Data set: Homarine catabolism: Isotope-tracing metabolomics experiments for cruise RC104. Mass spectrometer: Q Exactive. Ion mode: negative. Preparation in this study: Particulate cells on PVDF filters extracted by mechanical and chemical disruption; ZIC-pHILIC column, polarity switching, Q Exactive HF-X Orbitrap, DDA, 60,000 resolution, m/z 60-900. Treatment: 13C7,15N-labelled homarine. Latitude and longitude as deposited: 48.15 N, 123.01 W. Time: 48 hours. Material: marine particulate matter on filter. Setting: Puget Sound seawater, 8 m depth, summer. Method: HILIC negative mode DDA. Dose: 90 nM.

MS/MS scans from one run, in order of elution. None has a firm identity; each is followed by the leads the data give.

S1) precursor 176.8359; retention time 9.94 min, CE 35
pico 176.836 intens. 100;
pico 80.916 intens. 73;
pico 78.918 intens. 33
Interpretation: Reads as inorganic or metal-containing ion. Confidence 0.80.

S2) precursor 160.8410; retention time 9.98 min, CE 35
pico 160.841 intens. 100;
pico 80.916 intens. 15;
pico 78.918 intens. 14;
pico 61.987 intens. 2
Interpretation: Reads as inorganic or metal-containing ion. Confidence 0.80.

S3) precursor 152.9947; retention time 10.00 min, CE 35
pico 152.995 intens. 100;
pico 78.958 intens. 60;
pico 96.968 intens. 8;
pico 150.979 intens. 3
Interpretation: Reads as inorganic or metal-containing ion. Confidence 0.80.

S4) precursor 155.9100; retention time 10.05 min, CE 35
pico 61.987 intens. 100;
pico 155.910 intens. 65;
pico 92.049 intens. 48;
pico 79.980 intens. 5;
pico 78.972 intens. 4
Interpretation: Reads as inorganic or metal-containing ion. Confidence 0.80.

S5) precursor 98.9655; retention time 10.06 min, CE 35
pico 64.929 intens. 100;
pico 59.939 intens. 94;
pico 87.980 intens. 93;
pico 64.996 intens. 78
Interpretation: Reads as inorganic or metal-containing ion. Confidence 0.65.

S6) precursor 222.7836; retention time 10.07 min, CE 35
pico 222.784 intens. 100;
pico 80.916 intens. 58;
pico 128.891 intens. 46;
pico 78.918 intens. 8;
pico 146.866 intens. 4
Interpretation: Reads as inorganic or metal-containing ion. Confidence 0.65.

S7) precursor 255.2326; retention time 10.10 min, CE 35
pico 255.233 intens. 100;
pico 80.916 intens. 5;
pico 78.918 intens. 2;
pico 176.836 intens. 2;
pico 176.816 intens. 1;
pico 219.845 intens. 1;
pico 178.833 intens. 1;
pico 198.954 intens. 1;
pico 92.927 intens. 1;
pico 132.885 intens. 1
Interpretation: Ion C16H31O2-, likely [M-H]- of C16H32O2; structure open.

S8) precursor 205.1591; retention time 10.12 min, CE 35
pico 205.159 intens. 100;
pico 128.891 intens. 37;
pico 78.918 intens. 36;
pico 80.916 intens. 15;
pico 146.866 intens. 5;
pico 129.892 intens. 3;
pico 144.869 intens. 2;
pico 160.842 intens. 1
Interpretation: Reads as inorganic or metal-containing ion. Confidence 0.80. The spectrum may be mixed.

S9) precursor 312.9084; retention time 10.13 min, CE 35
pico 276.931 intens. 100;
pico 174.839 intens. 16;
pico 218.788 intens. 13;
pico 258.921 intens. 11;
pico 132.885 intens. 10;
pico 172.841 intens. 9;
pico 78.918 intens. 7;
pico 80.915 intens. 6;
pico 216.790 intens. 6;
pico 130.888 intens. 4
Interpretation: Reads as inorganic or metal-containing ion. Confidence 0.80.

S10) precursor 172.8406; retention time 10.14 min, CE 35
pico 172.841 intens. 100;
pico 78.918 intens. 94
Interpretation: Reads as inorganic or metal-containing ion. Confidence 0.80.

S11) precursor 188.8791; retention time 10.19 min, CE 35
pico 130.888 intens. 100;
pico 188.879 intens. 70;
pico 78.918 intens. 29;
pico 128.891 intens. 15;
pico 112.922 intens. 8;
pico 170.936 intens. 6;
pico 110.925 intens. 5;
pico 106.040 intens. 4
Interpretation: Reads as inorganic or metal-containing ion. Confidence 0.80.

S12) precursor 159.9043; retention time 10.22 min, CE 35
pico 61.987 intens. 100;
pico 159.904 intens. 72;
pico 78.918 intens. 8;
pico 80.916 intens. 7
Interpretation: Reads as inorganic or metal-containing ion. Confidence 0.80.

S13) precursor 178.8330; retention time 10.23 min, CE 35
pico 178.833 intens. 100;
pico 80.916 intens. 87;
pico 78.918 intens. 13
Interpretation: Reads as inorganic or metal-containing ion. Confidence 0.80.

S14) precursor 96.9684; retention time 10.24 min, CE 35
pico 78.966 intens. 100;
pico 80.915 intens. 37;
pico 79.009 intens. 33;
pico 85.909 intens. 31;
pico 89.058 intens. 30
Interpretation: Reads as inorganic or metal-containing ion. Confidence 0.65.

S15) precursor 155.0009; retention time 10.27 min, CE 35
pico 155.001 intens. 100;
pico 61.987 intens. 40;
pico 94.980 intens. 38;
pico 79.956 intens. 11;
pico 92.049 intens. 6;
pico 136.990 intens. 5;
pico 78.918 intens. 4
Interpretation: Reads as inorganic or metal-containing ion. Confidence 0.80.
